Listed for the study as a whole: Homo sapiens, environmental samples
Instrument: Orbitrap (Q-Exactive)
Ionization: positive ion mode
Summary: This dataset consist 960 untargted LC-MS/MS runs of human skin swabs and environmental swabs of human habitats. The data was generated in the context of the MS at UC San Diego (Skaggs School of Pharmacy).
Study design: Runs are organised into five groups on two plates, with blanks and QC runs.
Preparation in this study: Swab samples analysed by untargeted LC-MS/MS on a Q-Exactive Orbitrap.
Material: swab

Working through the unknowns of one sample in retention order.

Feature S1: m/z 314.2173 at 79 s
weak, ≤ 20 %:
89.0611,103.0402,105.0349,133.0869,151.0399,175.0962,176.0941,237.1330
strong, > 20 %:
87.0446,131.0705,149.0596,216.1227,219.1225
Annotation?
Best ion formula, uncertain: C13H32NO7+. Another ion of the same compound would help confirm this.
Peak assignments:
- m/z 87.0446 C4H7O2+
- m/z 131.0705 C6H11O3+ (C7H21NO4 lost)
- m/z 133.0869 C6H13O3+ (C7H19NO4 lost)
- m/z 149.0596 C9H9O2+ (C4H23NO5 lost)
- m/z 216.1227 C10H18NO4+ (C3H14O3 lost)
- m/z 219.1225 C10H19O5+ (C3H13NO2 lost)
- m/z 237.1330 C10H21O6+ (C3H11NO lost)

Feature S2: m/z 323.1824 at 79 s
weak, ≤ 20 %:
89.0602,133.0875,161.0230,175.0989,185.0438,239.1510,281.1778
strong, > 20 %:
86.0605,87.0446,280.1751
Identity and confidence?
Fragments with one fitting formula: 89.0602 C4H9O2+, 87.0446 C4H7O2+, 86.0605 C4H8NO+.

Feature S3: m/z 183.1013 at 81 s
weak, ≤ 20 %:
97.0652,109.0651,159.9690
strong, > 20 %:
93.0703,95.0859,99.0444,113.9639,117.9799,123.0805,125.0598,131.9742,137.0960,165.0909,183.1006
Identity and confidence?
Ion C10H15O3+, likely [M+H]+ of C10H14O3; structure open.
Peak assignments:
- m/z 93.0703 C7H9+ (C3H6O3 lost)
- m/z 95.0859 C7H11+ (C3H4O3 lost)
- m/z 97.0652 C6H9O+ (C4H6O2 lost)
- m/z 99.0444 C5H7O2+ (C5H8O lost)
- m/z 109.0651 C7H9O+ (C3H6O2 lost)
- m/z 125.0598 C7H9O2+ (C3H6O lost)
- m/z 137.0960 C9H13O+ (CH2O2 lost)
- m/z 165.0909 C10H13O2+ (H2O lost)
- m/z 183.1006 C10H15O3+ precursor

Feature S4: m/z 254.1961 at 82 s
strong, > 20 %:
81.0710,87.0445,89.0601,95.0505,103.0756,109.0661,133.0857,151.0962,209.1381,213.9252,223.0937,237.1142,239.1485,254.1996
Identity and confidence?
Ion C11H28NO5+, likely [M+NH4]+ of C11H24O5; structure open.
Peak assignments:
- m/z 81.0710 C6H9+ (C5H19NO5 lost)
- m/z 87.0445 C4H7O2+ (C7H21NO3 lost)
- m/z 89.0601 C4H9O2+ (C7H19NO3 lost)
- m/z 103.0756 C5H11O2+ (C6H17NO3 lost)
- m/z 133.0857 C6H13O3+ (C5H15NO2 lost)
- m/z 151.0962 C6H15O4+ (C5H13NO lost)
- m/z 209.1381 C9H21O5+ (C2H7N lost)
- m/z 254.1996 C11H28NO5+ precursor

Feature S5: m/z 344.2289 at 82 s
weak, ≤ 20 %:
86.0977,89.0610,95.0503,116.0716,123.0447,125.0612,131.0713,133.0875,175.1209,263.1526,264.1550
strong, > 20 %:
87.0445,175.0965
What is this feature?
[M+NH4]+ of C14H30O8, probably heptaethylene glycol, OCCOCCOCCOCCOCCOCCOCCO. A better scan would help confirm this.
Peak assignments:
- m/z 87.0445 C4H7O2+
- m/z 123.0447 C7H7O2+
- m/z 131.0713 C6H11O3+
- m/z 175.0965 C8H15O4+ (C6H19NO4 lost)
Possible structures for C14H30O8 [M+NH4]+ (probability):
- 70% heptaethylene glycol, OCCOCCOCCOCCOCCOCCOCCO
- 30% something else

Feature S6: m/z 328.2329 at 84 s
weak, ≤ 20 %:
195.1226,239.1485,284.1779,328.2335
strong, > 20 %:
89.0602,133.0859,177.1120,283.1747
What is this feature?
[M+NH4]+ of C14H30O7; best candidate, uncertain: CCOCCOCCOCCOCCOCCOCCO.
Peak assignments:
- m/z 89.0602 C4H9O2+
- m/z 133.0859 C6H13O3+ (C8H21NO4 lost)
- m/z 177.1120 C8H17O4+ (C6H17NO3 lost)
- m/z 195.1226 C8H19O5+ (C6H15NO2 lost)
- m/z 239.1485 C10H23O6+ (C4H11NO lost)
- m/z 283.1747 C12H27O7+ (C2H7N lost)
- m/z 328.2335 C14H34NO7+ precursor
Possible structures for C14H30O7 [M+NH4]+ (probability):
- 62% CCOCCOCCOCCOCCOCCOCCO
- 38% something else

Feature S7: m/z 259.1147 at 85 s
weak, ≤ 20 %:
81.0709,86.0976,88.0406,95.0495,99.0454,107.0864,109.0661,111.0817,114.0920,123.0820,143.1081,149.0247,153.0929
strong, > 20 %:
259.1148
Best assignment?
Fragments with one fitting formula: 107.0864 C8H11+, 95.0495 C6H7O+.

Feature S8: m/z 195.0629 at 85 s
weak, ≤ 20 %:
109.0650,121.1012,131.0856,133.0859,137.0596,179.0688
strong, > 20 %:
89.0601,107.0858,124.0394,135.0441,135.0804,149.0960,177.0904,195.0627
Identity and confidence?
Composition C8H12NaO4+; not identified further. Another ion of the same compound would help confirm this.

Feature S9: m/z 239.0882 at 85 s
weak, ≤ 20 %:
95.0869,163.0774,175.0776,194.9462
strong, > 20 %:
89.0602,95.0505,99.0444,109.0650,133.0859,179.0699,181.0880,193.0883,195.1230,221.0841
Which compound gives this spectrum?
Fragments with one fitting formula: 109.0650 C7H9O+, 99.0444 C5H7O2+, 89.0602 C4H9O2+.

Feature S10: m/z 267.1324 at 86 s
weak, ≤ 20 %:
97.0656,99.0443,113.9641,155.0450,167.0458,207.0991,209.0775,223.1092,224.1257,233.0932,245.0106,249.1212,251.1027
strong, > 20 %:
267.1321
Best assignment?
Fragments with one fitting formula: 155.0450 C6H7N2O3+, 99.0443 C5H7O2+, 97.0656 C6H9O+.

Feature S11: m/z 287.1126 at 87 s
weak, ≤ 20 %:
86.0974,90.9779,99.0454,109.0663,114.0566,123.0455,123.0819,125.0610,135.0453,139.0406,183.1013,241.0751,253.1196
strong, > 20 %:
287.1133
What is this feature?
Losses from the precursor: C6H10O5 to 125.0610.

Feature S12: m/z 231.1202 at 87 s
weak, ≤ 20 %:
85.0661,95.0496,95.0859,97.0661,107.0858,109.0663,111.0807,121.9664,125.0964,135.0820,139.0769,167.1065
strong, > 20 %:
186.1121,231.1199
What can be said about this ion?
Composition C9H20NaO5+; not identified further. Another ion of the same compound would help confirm this.

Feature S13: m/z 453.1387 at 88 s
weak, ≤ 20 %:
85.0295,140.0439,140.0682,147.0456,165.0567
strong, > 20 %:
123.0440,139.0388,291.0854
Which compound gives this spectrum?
[M+H]+ of C21H24O11; a weak lead is Catechin-5-O-glucoside, OCC1OC(Oc2cc(O)cc3c2CC(O)C(c2ccc(O)c(O)c2)O3)C(O)C(O)C1O or something close to it. A better scan would help confirm this.
Peak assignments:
- m/z 85.0295 C4H5O2+
- m/z 123.0440 C7H7O2+
- m/z 139.0388 C7H7O3+
- m/z 291.0854 C15H15O6+ (C6H10O5 lost)
Possible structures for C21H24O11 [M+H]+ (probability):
- 16% Catechin-5-O-glucoside, OCC1OC(Oc2cc(O)cc3c2CC(O)C(c2ccc(O)c(O)c2)O3)C(O)C(O)C1O
- 15% Catechin 7-O-glucopyranoside, OCC1OC(Oc2cc(O)c3c(c2)OC(c2ccc(O)c(O)c2)C(O)C3)C(O)C(O)C1O
- 6% Catechin 3-O-glucose, OCC1OC(OC2Cc3c(O)cc(O)cc3OC2c2ccc(O)c(O)c2)C(O)C(O)C1O
- 4% OCC1OC(CO)(OC2Cc3c(O)cc(O)cc3OC2c2ccc(O)c(O)c2)C(O)C1O
- 4% Catechin 3'-glucoside, OCC1OC(Oc2cc(C3Oc4cc(O)cc(O)c4CC3O)ccc2O)C(O)C(O)C1O
- 55% something else

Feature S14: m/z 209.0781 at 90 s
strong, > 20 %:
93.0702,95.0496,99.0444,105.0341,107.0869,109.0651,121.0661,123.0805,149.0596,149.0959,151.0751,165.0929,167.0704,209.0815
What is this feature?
Fragments with one fitting formula: 109.0651 C7H9O+, 99.0444 C5H7O2+, 95.0496 C6H7O+, 93.0702 C7H9+.

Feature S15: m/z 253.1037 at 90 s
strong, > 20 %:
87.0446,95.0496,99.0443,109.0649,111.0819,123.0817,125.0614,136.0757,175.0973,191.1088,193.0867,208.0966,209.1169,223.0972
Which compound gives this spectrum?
Fragments with one fitting formula: 109.0649 C7H9O+, 99.0443 C5H7O2+, 95.0496 C6H7O+, 87.0446 C4H7O2+.

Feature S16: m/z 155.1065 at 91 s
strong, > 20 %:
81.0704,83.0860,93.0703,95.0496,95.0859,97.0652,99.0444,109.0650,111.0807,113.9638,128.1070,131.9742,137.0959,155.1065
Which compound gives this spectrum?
Ion C9H15O2+, likely [M+H]+ of C9H14O2; structure open.
Peak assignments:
- m/z 81.0704 C6H9+ (C3H6O2 lost)
- m/z 83.0860 C6H11+ (C3H4O2 lost)
- m/z 93.0703 C7H9+ (C2H6O2 lost)
- m/z 95.0496 C6H7O+ (C3H8O lost)
- m/z 95.0859 C7H11+ (C2H4O2 lost)
- m/z 97.0652 C6H9O+ (C3H6O lost)
- m/z 99.0444 C5H7O2+ (C4H8 lost)
- m/z 109.0650 C7H9O+ (C2H6O lost)
- m/z 111.0807 C7H11O+ (C2H4O lost)
- m/z 137.0959 C9H13O+ (H2O lost)
- m/z 155.1065 C9H15O2+ precursor

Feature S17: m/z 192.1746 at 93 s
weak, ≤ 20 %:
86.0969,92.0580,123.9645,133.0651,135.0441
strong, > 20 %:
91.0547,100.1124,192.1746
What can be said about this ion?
[M]+ of C13H22N; best candidate, uncertain: Benzyl-triethylammonium, CC[N+](CC)(CC)Cc1ccccc1. The call may need more than this one scan.
Peak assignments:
- m/z 86.0969 C5H12N+ (C8H10 lost)
- m/z 91.0547 C7H7+ (C6H15N lost)
- m/z 100.1124 C6H14N+ (C7H8 lost)
- m/z 192.1746 C13H22N+ precursor
Possible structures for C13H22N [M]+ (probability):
- 50% Benzyl-triethylammonium, CC[N+](CC)(CC)Cc1ccccc1
- 50% something else

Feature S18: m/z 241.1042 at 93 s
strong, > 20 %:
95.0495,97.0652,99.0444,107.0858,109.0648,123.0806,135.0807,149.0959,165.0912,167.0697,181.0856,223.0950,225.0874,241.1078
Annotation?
Losses from the precursor: H2O to 223.0950. Fragments with one fitting formula: 99.0444 C5H7O2+, 97.0652 C6H9O+.

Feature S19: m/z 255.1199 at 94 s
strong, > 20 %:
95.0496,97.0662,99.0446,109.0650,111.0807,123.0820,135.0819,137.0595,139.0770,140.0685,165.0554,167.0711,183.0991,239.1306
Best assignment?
Best ion formula, uncertain: C11H20NaO5+. Another ion of the same compound would help confirm this.

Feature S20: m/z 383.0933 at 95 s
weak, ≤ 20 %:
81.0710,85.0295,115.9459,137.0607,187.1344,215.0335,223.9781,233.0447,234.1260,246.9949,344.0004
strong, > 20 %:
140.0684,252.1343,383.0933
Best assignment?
Best ion formula, uncertain: C15H20NaO10+. A better scan would help confirm this.

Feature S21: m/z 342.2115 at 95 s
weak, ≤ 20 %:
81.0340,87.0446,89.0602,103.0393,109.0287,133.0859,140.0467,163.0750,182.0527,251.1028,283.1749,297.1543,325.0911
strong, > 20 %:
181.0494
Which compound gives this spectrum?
Best ion formula, uncertain: C14H32NO8+.
Peak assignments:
- m/z 81.0340 C5H5O+
- m/z 87.0446 C4H7O2+
- m/z 89.0602 C4H9O2+
- m/z 103.0393 C4H7O3+
- m/z 109.0287 C6H5O2+
- m/z 133.0859 C6H13O3+
- m/z 163.0750 C10H11O2+ (C4H21NO6 lost)
- m/z 181.0494 C9H9O4+ (C5H23NO4 lost)
- m/z 283.1749 C12H27O7+ (C2H5NO lost)
- m/z 297.1543 C12H25O8+ (C2H7N lost)

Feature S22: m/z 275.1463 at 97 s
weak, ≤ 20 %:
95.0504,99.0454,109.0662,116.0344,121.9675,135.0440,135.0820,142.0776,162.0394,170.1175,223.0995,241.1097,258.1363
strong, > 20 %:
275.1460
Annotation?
No annotation.

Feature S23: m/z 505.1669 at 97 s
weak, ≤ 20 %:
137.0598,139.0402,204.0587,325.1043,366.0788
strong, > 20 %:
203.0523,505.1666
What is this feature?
[M+Na]+ of C23H30O11; a weak lead is Hovetrichoside A, COc1cc(C(CO)C(OC2OC(CO)C(O)C(O)C2O)c2ccc(O)c(OC)c2)ccc1O or something close to it. A better scan would help confirm this.
Peak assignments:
- m/z 137.0598 C8H9O2+
- m/z 139.0402 C7H7O3+
- m/z 203.0523 C6H12NaO6+
- m/z 325.1043 C17H18NaO5+ (C6H12O6 lost)
- m/z 505.1666 C23H30NaO11+ precursor

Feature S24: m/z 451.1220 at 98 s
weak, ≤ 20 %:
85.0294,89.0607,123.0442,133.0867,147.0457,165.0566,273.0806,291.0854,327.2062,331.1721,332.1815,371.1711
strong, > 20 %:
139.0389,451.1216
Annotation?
Fragments with one fitting formula: 133.0867 C6H13O3+, 123.0442 C7H7O2+.

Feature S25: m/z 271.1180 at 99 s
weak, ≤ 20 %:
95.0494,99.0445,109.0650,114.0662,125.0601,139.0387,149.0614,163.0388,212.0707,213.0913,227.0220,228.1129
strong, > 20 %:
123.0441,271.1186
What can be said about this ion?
Tentative formulas, best first: C13H19O6+ (score 0.60, explains 50%); C14H15N4O2+ (score 0.11, explains 70%). The first would be C13H18O6 as [M+H]+. Assuming C13H19O6+: assigned ions: 139.0387 C7H7O3+, 125.0601 C7H9O2+, 123.0441 C7H7O2+, 109.0650 C7H9O+, 99.0445 C5H7O2+, 95.0494 C6H7O+. Losses from the precursor: C6H10O4 to 125.0601, C6H10O5 to 109.0650.

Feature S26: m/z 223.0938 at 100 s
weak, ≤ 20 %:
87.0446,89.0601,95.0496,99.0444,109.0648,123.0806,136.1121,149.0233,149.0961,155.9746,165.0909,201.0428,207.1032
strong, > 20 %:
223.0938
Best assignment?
Best ion formula, uncertain: C10H16NaO4+.

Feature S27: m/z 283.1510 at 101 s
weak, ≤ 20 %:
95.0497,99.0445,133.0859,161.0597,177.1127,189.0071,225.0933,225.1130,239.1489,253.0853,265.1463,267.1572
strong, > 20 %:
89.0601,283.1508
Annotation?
Best ion formula, uncertain: C13H24NaO5+.
Peak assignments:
- m/z 89.0601 C4H9O2+ (C9H15NaO3 lost)
- m/z 95.0497 C6H7O+ (C7H17NaO4 lost)
- m/z 99.0445 C5H7O2+ (C8H17NaO3 lost)
- m/z 133.0859 C6H13O3+ (C7H11NaO2 lost)
- m/z 177.1127 C8H17O4+ (C5H7NaO lost)
- m/z 283.1508 C13H24NaO5+ precursor

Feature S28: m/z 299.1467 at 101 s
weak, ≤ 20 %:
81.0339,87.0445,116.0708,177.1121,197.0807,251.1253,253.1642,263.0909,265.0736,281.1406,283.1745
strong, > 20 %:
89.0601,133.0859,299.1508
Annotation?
Fragments with one fitting formula: 116.0708 C5H10NO2+, 89.0601 C4H9O2+, 87.0445 C4H7O2+, 81.0339 C5H5O+.

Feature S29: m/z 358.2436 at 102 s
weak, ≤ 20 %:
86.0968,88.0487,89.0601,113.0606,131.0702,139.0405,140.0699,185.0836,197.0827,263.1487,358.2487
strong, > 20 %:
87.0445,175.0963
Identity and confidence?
Best ion formula, uncertain: C15H36NO8+. A better scan would help confirm this.
Peak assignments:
- m/z 87.0445 C4H7O2+
- m/z 89.0601 C4H9O2+
- m/z 113.0606 C6H9O2+
- m/z 131.0702 C6H11O3+
- m/z 175.0963 C8H15O4+ (C7H21NO4 lost)
- m/z 263.1487 C12H23O6+ (C3H13NO2 lost)
